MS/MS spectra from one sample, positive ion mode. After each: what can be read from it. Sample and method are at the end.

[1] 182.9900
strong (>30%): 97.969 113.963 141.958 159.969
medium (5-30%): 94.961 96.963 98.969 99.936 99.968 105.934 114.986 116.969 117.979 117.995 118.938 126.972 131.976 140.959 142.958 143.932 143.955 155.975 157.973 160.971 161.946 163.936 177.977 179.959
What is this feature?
Reads as inorganic or metal-containing ion. Confidence 0.80. Retention 10.0 min.

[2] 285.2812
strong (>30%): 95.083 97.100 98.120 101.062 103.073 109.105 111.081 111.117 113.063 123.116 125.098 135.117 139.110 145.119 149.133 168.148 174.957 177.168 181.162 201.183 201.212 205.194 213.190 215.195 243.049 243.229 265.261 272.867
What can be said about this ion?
Best ion formula, uncertain: C18H37O2+. Retention 1.0 min.

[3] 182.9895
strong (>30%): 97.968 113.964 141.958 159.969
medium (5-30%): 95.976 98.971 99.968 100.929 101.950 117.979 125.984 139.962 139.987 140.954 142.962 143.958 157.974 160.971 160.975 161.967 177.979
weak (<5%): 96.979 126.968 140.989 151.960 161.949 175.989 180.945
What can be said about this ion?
Reads as inorganic or metal-containing ion. Confidence 0.80. Retention 10.0 min.

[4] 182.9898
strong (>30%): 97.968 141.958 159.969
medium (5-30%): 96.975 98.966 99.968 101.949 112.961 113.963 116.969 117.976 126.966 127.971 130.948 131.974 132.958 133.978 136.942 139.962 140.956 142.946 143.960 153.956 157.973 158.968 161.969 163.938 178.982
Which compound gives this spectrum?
Reads as inorganic or metal-containing ion. Confidence 0.80. Retention 9.9 min.

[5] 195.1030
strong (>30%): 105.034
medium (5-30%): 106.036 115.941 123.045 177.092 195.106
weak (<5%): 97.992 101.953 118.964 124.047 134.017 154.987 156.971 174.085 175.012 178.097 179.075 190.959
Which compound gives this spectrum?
Ion C11H15O3+, likely [M+H]+ of C11H14O3; structure open. A better scan would help confirm this. Confidence 0.77. Retention 3.9 min.
Assigned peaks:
177.092 C11H13O2+ (loss of H2O)
123.045 C7H7O2+ (loss of C4H8O)
105.034 C7H5O+ (loss of C4H10O2)
Chance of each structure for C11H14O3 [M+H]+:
Tert-Butyl peroxybenzoate, CC(C)(C)OOC(=O)c1ccccc1 (8%)
3-hydroxybutyl benzoate, CC(O)CCOC(=O)c1ccccc1 (8%)
other (84%)

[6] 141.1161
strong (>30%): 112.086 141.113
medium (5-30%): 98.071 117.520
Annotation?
Ion C6H13N4+, likely [M+H]+ of C6H12N4; structure open. Confidence 0.83. Retention 9.0 min.
Assigned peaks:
141.113 C6H13N4+ (precursor)
112.086 C5H10N3+ (loss of CH3N)
98.071 C4H8N3+ (loss of C2H5N)
Chance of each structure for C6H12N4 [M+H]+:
Methenamine, C1N2CN3CN1CN(C2)C3 (8%)
1,3,6,8-tetrazatricyclo[4.3.1.03,8]decane, C1CN2CN3CN1CN2C3 (5%)
other (87%)

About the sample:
Organism or sample type: Homo sapiens
MS platform: maXis
Run details: material: skin swab
Title: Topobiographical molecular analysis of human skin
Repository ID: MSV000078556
